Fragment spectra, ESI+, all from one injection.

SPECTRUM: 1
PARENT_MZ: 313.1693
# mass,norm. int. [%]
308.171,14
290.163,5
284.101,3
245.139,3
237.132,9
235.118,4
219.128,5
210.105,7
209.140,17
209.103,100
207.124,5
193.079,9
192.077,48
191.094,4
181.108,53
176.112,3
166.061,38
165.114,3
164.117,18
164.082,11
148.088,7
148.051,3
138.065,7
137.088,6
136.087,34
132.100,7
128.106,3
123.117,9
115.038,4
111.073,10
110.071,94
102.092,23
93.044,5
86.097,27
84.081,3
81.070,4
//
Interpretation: Small ions: 136.087 C7H10N3+, 123.117 C9H15+, 110.071 C5H8N3+, 86.097 C5H12N+. Candidate ion formulas, none certain: C14H25N4O2S+ (score 0.25, explains 74%). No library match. tR 3.1 min.

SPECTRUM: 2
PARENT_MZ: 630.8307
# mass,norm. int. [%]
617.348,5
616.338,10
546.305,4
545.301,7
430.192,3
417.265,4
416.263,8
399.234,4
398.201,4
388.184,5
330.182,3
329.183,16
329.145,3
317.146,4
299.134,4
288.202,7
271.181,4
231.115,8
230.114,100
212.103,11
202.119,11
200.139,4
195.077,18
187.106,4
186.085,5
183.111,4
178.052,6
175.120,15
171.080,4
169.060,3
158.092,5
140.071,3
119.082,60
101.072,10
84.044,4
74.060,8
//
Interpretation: Small ions: 119.082 C4H11N2O2+, 74.060 C3H8NO+. No confident formula. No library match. tR 3.2 min.

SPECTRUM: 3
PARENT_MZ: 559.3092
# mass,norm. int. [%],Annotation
559.303,44,C24H43N6O9+ precursor
484.233,9,
454.268,7,
397.210,7,
367.233,14,
343.122,8,
340.244,8,C14H34N3O6+
339.242,16,C22H31N2O+
325.112,7,
309.159,6,
306.160,7,C19H20N3O+
277.118,9,C14H17N2O4+
269.112,7,
260.092,7,C14H14NO4+
255.154,7,
254.150,76,C12H20N3O3+
249.123,9,C13H17N2O3+
242.076,11,C7H10N6O4+•
226.154,19,
221.127,7,
216.136,24,
203.115,7,
201.125,10,
193.083,9,C7H9N6O+
189.085,6,
182.082,14,
173.055,13,C6H9N2O4+
156.085,6,
155.081,100,C7H11N2O2+
145.062,10,
136.075,16,C8H10NO+
129.102,53,C6H13N2O+
127.085,8,
127.049,19,C5H7N2O2+
120.081,22,C8H10N+
86.097,7,C5H12N+
//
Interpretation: Ion C24H43N6O9+, likely [M+H]+ of C24H42N6O9; structure open. This scan alone may not settle the call. Estimated probability 0.91. tR 3.2 min.
Candidates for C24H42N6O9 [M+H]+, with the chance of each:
21% CC(C)CC(NC(=O)C(NC(=O)CNC(=O)C1CCCN1)C(C)C)C(=O)NC(CO)C(=O)NC(CO)C(=O)O
3% CCC(C)C(NC(=O)C(NC(=O)CNC(=O)C1CCCN1)C(C)C)C(=O)NC(CO)C(=O)NC(CO)C(=O)O (in silico)
76% none of these

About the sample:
Source: Homo sapiens
Instrument: maXis
Study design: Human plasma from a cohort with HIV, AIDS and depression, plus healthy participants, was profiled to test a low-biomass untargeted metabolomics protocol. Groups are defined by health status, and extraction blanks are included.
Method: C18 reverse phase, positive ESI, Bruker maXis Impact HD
Clinical group: depression
Material: blood plasma
Extract: ethanol-water (9:1)
Dataset: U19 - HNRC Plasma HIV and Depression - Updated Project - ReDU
Tags: HNRC, Plasma, HIV, Depression
